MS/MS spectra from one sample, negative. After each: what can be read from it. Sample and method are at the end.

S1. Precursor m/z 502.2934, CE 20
268.9774/7%, 304.2422/7%, 305.1968/10%, 305.2484/100% "C20H33O2-", 306.2538/9%, 344.0219/5%, 457.0483/6%, 502.2903/4% "C25H45NO7P- (precursor)"
Call: Probably LPE 20:3, C25H46NO7P, as [M-H]-. Retention time: 294 s.

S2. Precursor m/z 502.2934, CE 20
158.9897/7%, 196.0358/7%, 214.0515/5%, 261.2565/9%, 305.2479/100% "C20H33O2-", 305.9766/2%, 306.2491/6%, 317.0028/7%, 332.9693/7%, 502.2987/6%
Call: A weak lead: LPE 20:3, C25H46NO7P, [M-H]-. A better scan would help confirm this. Retention time: 306 s.

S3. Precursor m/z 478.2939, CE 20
265.0164/4%, 281.2481/100% "C18H33O2-"
Call: C23H45NO7P-; most likely C23H46NO7P as [M-H]-. No structure assigned. Class: Glycerophospholipids. Retention time: 308 s.

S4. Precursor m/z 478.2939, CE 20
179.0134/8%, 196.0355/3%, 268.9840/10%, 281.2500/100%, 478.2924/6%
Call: Ion formula C23H45NO7P-; adduct and structure open. A better scan would help confirm this. Retention time: 332 s.

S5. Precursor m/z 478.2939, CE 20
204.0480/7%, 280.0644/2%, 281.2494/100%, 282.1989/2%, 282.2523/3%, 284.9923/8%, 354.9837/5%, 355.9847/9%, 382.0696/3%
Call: Tentative composition C23H45NO7P-. A better scan would help confirm this. Retention time: 295 s.

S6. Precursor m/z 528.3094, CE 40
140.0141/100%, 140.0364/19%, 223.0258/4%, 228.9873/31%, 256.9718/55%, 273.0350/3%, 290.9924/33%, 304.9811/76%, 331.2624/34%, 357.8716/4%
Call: A weak lead: LPE 22:4, C27H48NO7P, [M-H]-. Retention time: 308 s.

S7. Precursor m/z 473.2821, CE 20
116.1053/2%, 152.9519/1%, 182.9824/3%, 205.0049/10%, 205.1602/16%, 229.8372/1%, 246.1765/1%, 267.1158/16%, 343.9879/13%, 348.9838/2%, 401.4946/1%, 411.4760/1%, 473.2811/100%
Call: Tentative composition C28H42O4P-. Retention time: 329 s.

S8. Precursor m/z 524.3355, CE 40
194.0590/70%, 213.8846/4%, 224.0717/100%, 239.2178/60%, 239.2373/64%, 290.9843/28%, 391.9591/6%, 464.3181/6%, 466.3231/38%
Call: Tentative composition C25H51NO8P-. Retention time: 332 s.

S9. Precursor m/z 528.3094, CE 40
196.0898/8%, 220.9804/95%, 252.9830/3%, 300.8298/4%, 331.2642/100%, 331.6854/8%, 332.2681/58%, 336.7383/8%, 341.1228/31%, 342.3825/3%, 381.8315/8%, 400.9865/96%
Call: Tentative composition C27H47NO7P-. A better scan would help confirm this. Retention time: 320 s.

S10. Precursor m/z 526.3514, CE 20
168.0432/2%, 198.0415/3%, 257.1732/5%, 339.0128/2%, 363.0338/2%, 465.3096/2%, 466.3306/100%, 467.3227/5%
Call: C25H53NO8P-; most likely C24H52NO6P as [M+HCOO]-. No structure assigned. Retention time: 323 s.

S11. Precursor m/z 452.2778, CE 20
152.9977/14%, 196.0397/6%, 255.2324/100% "C16H31O2-", 255.9666/5%, 328.9814/10%, 392.2928/7%
Call: Probably LPE 16:0, C21H44NO7P, as [M-H]-. Retention time: 316 s.

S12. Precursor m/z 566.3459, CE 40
281.1702/3%, 281.2480/100% "C18H33O2-", 281.3124/2%, 282.3216/2%, 311.0286/4%
Call: Probably LPC 18:1, C26H52NO7P, as [M+HCOO]-. Retention time: 297 s.

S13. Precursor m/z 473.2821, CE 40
164.0151/17%, 205.1586/100% "C14H21O-", 209.0355/14%, 238.9847/27%, 251.2053/4%, 267.1156/36% "C14H20O3P-", 267.2579/3%, 276.9844/5%, 278.0000/5%, 335.9951/23%, 403.4714/3%, 457.2469/6%, 458.2600/24%, 473.2805/71% "C28H42O4P- (precursor)"
Call: Tentative composition C28H42O4P-. Retention time: 330 s.
Candidates for C28H43O4P [M-H]-, with the chance of each: CC(C)(C)CC(C)(C)c1ccc(OP(=O)(O)Oc2ccc(C(C)(C)CC(C)(C)C)cc2)cc1: 34% | bis(4-octylphenyl) hydrogen phosphate, CCCCCCCCc1ccc(OP(=O)(O)Oc2ccc(CCCCCCCC)cc2)cc1: 13% | other: 53%

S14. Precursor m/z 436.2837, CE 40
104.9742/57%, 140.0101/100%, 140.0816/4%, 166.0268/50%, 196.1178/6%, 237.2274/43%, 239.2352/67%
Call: Ion formula C21H43NO6P-; adduct and structure open. A better scan would help confirm this. Retention time: 340 s.

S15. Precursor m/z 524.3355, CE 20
152.9985/4%, 224.0658/14%, 341.0075/2%, 353.0392/5%, 464.3125/100% "C23H47NO6P- (loss of C2H4O2)", 464.4059/3%, 465.3197/6%
Call: Tentative composition C25H51NO8P-. Retention time: 332 s.

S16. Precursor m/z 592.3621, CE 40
220.7677/3%, 224.0676/20% "C11H12O5-•", 249.0021/5%, 249.0331/10%, 286.9795/4%, 306.0876/7%, 307.2631/100% "C20H35O2-", 307.6826/4%, 307.9997/3%, 308.2721/14%, 310.0349/5%, 320.9962/5%, 322.8984/3%, 336.0117/10%, 368.9918/6%, 428.6651/7%, 443.1894/3%, 448.9796/9%
Call: A weak lead: LPC 20:2, C28H54NO7P, [M+HCOO]-. Retention time: 337 s.

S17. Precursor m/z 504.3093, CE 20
124.9814/5%, 196.0318/5%, 221.0365/2%, 269.0279/3%, 307.2622/100% "C20H35O2-", 308.2638/8%, 329.9990/3%, 380.9832/2%, 436.2831/3%, 504.3050/6% "C25H47NO7P- (precursor)"
Call: A weak lead: LPE 20:2, C25H48NO7P, [M-H]-. Retention time: 341 s.

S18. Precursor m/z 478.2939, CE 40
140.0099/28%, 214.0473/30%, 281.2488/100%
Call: Ion formula C23H45NO7P-; adduct and structure open. Retention time: 320 s.

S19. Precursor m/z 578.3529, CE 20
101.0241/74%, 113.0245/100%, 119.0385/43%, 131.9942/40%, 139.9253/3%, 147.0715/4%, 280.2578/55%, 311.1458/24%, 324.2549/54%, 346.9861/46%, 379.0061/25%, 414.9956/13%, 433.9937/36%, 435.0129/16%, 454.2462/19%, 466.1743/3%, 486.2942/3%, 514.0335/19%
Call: No formula scored well. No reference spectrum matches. Retention time: 327 s.

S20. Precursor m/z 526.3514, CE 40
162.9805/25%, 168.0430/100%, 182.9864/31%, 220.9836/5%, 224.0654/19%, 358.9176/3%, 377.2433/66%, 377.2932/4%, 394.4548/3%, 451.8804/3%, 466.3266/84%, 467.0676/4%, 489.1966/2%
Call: Ion formula C25H53NO8P-; adduct and structure open. A better scan would help confirm this. Retention time: 323 s.

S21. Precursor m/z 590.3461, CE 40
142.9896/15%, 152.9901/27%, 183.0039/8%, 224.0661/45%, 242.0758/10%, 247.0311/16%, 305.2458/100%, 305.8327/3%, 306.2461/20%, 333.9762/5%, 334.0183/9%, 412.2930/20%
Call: Ion formula C29H53NO9P-; adduct and structure open. A better scan would help confirm this. Retention time: 295 s.

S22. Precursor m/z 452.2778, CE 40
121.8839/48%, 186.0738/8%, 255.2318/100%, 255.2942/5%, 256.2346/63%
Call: Probably LPE 16:0, C21H44NO7P, as [M-H]-. Retention time: 303 s.

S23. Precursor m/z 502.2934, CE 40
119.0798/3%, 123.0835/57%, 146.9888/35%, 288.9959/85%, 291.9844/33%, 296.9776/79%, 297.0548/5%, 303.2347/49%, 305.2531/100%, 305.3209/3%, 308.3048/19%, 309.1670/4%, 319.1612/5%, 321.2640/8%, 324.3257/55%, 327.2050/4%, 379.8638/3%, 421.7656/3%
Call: Tentative composition C25H45NO7P-. A better scan would help confirm this. Retention time: 294 s.

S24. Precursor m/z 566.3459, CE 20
281.2471/100% "C18H33O2-", 282.1348/3%, 282.2461/5%, 352.7938/3%, 355.9998/8%, 385.0063/4%, 479.0753/3%, 506.3289/52%, 507.3101/5%, 508.3748/5%
Call: [M+HCOO]- of LPC 18:1, C26H52NO7P. A better scan would help confirm this. Retention time: 334 s.

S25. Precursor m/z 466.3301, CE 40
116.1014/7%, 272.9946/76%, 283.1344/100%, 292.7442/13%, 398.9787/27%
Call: Ion formula C23H49NO6P-; adduct and structure open. Some main peaks are unassigned, so the spectrum may be mixed. Retention time: 337 s.

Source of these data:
MS platform: Agilent 6560 Ion Mobility
Preparation in this study: Cell lysis, methanol protein precipitation, MTBE liquid-liquid extraction with SPLASH LIPIDOMIX; hydrophobic phase analysed by reversed-phase LC-MS (Hypersil GOLD aQ) on Agilent 6560 ion mobility, negative mode.
Method: negative mode, DDA, reversed phase lipidomics
Run type: pooled QC
Run details: material: Kidney; chromatography: Reversed phase; Thermo Hypersil GOLD aQ (100 x 2.1mm,1.9um)
Study: Hypertonic stress promotes intracellular lipid accumulation via glutamine anaplerosis
